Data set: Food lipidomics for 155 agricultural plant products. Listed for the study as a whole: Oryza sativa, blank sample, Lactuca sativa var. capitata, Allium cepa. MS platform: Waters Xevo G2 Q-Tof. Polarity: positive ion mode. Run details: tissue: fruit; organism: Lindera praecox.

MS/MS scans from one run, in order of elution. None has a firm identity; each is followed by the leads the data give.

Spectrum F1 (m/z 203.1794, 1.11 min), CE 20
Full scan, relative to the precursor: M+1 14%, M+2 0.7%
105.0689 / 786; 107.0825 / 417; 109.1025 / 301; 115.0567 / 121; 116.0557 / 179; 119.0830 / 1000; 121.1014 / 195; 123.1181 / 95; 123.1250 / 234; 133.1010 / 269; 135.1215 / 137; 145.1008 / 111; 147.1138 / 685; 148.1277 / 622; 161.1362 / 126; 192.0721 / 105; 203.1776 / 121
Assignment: Ion formula C15H23+; adduct and structure open. This scan alone may not settle the call. Some main peaks are unassigned, so the spectrum may be mixed.

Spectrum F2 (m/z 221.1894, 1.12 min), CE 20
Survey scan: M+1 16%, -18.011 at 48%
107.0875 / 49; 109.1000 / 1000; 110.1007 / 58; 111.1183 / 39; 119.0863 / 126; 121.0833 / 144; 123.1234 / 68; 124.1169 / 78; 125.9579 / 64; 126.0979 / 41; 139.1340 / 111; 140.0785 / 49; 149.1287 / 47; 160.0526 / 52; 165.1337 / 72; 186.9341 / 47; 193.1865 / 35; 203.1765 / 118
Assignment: Best ion formula, uncertain: C15H25O+. Confidence 0.86.
Peak formulas, by exact mass: 109.1000 C8H13+; 119.0863 C9H11+

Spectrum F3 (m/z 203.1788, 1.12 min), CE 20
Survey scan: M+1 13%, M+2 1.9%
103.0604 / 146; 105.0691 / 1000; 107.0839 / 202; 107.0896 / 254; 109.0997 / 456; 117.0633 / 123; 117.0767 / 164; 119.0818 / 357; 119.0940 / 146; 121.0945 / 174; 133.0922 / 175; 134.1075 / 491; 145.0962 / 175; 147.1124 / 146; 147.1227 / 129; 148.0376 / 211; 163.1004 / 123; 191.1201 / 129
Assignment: Ion formula C15H23+; adduct and structure open. Some main peaks are unassigned, so the spectrum may be mixed.

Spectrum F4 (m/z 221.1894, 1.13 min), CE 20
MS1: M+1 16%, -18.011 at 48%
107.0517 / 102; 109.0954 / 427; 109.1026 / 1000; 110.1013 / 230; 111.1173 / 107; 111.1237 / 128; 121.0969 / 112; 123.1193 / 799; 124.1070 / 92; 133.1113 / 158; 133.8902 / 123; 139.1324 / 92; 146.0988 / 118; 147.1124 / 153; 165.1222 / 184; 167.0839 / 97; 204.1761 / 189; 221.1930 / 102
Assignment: Best ion formula, uncertain: C15H25O+. Some main peaks are unassigned, so the spectrum may be mixed.

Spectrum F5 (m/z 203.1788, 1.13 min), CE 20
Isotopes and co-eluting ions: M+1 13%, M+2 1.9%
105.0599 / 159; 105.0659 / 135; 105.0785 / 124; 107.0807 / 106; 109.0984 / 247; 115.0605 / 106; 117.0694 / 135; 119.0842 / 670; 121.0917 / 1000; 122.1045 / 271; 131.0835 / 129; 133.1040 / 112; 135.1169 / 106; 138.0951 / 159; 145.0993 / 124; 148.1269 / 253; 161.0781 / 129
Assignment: Ion formula C15H23+; adduct and structure open. This scan alone may not settle the call. Some main peaks are unassigned, so the spectrum may be mixed.

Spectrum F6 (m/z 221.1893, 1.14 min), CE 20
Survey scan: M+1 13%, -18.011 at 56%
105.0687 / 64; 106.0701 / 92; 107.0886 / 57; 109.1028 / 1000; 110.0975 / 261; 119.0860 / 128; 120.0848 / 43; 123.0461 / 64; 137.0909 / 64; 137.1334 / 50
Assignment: Best ion formula, uncertain: C15H25O+. Confidence 0.80.
Peak formulas, by exact mass: 105.0687 C8H9+; 109.1028 C8H13+; 119.0860 C9H11+; 137.1334 C10H17+ (C5H8O lost)

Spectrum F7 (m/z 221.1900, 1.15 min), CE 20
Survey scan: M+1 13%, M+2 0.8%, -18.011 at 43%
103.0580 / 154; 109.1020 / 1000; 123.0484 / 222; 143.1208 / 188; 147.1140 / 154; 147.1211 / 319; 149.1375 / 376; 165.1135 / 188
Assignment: Best ion formula, uncertain: C15H25O+. Some main peaks are unassigned, so the spectrum may be mixed.

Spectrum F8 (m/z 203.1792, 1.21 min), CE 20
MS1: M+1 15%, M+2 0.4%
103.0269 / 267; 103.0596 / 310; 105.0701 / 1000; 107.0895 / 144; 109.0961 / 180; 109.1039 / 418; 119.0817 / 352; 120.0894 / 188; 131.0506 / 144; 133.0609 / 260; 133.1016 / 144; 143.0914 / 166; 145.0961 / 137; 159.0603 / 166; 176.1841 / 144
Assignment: Best ion formula, uncertain: C15H23+. Some main peaks are unassigned, so the spectrum may be mixed.

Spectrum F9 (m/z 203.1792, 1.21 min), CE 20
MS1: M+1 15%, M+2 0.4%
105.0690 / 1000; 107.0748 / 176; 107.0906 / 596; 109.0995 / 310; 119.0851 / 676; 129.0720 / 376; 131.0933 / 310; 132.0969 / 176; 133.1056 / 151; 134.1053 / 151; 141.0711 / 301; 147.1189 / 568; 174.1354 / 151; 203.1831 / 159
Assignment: Ion formula C15H23+; adduct and structure open. Some main peaks are unassigned, so the spectrum may be mixed.

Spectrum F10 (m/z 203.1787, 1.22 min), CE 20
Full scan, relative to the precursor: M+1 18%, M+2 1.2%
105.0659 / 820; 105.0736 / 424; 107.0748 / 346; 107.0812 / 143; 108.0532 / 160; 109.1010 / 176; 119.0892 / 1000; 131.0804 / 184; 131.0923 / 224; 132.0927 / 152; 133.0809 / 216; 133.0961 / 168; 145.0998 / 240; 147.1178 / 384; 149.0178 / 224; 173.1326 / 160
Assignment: Ion formula C15H23+; adduct and structure open. Some main peaks are unassigned, so the spectrum may be mixed.

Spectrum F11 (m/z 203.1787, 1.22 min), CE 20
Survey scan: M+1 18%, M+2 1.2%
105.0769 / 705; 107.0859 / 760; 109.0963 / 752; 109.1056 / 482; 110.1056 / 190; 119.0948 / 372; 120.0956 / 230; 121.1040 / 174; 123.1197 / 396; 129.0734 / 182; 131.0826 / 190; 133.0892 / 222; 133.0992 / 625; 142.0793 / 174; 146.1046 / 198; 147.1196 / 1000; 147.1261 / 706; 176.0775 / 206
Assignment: Best ion formula, uncertain: C15H23+. Some main peaks are unassigned, so the spectrum may be mixed.

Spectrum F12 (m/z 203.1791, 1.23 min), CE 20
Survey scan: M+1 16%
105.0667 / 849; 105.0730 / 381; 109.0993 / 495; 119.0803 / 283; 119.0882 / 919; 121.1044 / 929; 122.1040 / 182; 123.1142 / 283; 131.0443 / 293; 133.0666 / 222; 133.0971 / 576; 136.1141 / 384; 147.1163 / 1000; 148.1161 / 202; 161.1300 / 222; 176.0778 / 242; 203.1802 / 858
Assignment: Ion formula C15H23+; adduct and structure open. Some main peaks are unassigned, so the spectrum may be mixed.

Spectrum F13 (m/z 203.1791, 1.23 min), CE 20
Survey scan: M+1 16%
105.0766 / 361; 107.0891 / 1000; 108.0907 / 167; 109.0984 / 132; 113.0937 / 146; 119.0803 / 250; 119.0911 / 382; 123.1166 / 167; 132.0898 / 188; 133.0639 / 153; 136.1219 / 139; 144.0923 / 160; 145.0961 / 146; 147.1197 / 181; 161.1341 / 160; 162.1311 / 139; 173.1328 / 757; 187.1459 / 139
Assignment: Best ion formula, uncertain: C15H23+. Some main peaks are unassigned, so the spectrum may be mixed.

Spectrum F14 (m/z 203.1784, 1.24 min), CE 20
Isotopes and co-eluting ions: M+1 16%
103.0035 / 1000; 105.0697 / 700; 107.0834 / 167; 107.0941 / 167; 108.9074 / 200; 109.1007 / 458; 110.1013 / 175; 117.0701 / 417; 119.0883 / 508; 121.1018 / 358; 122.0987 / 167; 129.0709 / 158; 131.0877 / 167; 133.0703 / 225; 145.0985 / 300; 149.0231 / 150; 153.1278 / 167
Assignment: Best ion formula, uncertain: C15H23+. Some main peaks are unassigned, so the spectrum may be mixed.

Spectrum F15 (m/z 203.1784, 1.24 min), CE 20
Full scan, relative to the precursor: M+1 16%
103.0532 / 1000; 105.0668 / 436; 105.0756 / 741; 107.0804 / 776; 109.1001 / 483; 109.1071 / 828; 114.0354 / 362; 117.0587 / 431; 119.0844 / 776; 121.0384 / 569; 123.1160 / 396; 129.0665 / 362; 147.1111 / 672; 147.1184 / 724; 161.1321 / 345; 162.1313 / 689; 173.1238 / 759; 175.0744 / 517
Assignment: Best ion formula, uncertain: C15H23+. Some main peaks are unassigned, so the spectrum may be mixed.

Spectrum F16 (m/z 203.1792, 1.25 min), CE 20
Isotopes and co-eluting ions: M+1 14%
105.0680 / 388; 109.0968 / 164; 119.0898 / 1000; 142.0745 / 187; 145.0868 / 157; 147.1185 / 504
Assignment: Ion formula C15H23+; adduct and structure open. Some main peaks are unassigned, so the spectrum may be mixed.

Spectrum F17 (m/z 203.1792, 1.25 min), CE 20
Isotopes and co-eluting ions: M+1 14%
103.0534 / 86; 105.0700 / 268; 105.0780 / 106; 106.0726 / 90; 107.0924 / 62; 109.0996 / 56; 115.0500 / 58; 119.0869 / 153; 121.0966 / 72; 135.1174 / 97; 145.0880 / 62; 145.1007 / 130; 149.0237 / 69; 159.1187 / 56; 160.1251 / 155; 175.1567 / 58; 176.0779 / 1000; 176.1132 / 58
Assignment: Best ion formula, uncertain: C15H23+. Some main peaks are unassigned, so the spectrum may be mixed.

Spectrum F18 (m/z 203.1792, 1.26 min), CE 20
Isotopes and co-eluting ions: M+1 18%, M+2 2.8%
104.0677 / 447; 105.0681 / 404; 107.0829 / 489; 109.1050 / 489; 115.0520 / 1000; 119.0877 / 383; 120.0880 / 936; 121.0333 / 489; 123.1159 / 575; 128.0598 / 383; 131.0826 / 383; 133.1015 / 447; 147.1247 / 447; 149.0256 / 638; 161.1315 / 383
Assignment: Ion formula C15H23+; adduct and structure open. This scan alone may not settle the call. Some main peaks are unassigned, so the spectrum may be mixed.

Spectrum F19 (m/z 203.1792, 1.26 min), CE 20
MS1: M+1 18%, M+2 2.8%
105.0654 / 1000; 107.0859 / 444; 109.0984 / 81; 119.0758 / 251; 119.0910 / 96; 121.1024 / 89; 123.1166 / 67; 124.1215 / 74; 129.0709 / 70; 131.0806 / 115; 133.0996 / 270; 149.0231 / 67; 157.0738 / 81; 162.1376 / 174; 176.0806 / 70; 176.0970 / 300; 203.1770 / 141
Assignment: Ion formula C15H23+; adduct and structure open. This scan alone may not settle the call. Some main peaks are unassigned, so the spectrum may be mixed.

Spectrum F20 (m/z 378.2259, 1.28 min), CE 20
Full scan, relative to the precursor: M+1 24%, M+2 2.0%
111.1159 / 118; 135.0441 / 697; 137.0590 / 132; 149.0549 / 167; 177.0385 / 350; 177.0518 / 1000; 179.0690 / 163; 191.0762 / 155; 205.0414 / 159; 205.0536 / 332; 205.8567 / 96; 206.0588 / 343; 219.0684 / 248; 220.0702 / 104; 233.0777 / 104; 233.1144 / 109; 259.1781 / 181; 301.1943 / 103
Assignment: Best ion formula, uncertain: C21H32NO5+. Some main peaks are unassigned, so the spectrum may be mixed.

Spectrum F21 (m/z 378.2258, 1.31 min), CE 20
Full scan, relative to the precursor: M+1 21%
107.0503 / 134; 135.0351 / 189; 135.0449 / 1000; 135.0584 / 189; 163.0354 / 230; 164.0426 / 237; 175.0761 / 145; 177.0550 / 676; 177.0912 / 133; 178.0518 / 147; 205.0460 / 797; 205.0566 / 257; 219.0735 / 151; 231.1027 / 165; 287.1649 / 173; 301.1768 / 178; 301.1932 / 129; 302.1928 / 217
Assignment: Best ion formula, uncertain: C21H32NO5+. Some main peaks are unassigned, so the spectrum may be mixed.

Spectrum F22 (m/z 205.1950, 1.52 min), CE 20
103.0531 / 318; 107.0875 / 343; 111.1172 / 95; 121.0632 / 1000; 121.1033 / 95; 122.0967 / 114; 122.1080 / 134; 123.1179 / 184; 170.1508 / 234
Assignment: Best ion formula, uncertain: C15H25+. This scan alone may not settle the call. Some main peaks are unassigned, so the spectrum may be mixed.

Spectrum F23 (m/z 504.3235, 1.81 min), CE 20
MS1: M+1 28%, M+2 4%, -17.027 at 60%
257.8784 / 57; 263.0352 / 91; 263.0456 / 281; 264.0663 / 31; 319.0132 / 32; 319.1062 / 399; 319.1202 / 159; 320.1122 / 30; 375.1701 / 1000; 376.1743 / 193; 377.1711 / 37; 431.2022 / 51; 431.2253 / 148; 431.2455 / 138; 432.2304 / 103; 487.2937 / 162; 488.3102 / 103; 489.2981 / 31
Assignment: Best ion formula, uncertain: C29H47NO4P+. Confidence 0.62.
Peak formulas, by exact mass: 263.0456 C13H12O4P+; 319.1062 C17H20O4P+; 375.1701 C21H28O4P+; 432.2304 C24H35NO4P+ (C5H12 lost); 487.2937 C29H44O4P+ (NH3 lost)
Ranked candidates for C29H43O4P [M+NH4]+: CC(C)(C)c1cc2c(c(C(C)(C)C)c1)OP(=O)(O)Oc1c(cc(C(C)(C)C)cc1C(C)(C)C)C2 (49%); other (51%)

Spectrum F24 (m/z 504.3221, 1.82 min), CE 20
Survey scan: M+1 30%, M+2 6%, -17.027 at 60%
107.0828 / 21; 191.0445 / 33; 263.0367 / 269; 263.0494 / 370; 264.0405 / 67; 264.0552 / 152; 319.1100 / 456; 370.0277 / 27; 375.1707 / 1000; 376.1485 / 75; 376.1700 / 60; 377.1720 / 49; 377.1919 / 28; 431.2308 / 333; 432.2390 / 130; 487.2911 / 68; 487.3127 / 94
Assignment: Tentatively CC(C)(C)c1cc2c(c(C(C)(C)C)c1)OP(=O)(O)Oc1c(cc(C(C)(C)C)cc1C(C)(C)C)C2 (C29H43O4P, [M+NH4]+). Confidence 0.59.
Peak formulas, by exact mass: 319.1100 C17H20O4P+; 375.1707 C21H28O4P+; 376.1700 C20H27NO4P+; 431.2308 C25H36O4P+ (C4H11N lost)
Ranked candidates for C29H43O4P [M+NH4]+: CC(C)(C)c1cc2c(c(C(C)(C)C)c1)OP(=O)(O)Oc1c(cc(C(C)(C)C)cc1C(C)(C)C)C2 (59%); other (41%)

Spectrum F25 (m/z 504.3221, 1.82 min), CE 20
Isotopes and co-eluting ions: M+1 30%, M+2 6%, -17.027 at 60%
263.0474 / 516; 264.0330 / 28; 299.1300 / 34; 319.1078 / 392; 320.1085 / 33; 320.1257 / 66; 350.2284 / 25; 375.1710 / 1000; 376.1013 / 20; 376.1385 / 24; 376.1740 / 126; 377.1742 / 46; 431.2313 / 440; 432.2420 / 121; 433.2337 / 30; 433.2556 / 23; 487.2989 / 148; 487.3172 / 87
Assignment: Tentatively CC(C)(C)c1cc2c(c(C(C)(C)C)c1)OP(=O)(O)Oc1c(cc(C(C)(C)C)cc1C(C)(C)C)C2 (C29H43O4P, [M+NH4]+). Confidence 0.61.
Peak formulas, by exact mass: 319.1078 C17H20O4P+; 375.1710 C21H28O4P+; 431.2313 C25H36O4P+ (C4H11N lost); 487.2989 C29H44O4P+ (NH3 lost)
Ranked candidates for C29H43O4P [M+NH4]+: CC(C)(C)c1cc2c(c(C(C)(C)C)c1)OP(=O)(O)Oc1c(cc(C(C)(C)C)cc1C(C)(C)C)C2 (61%); other (39%)
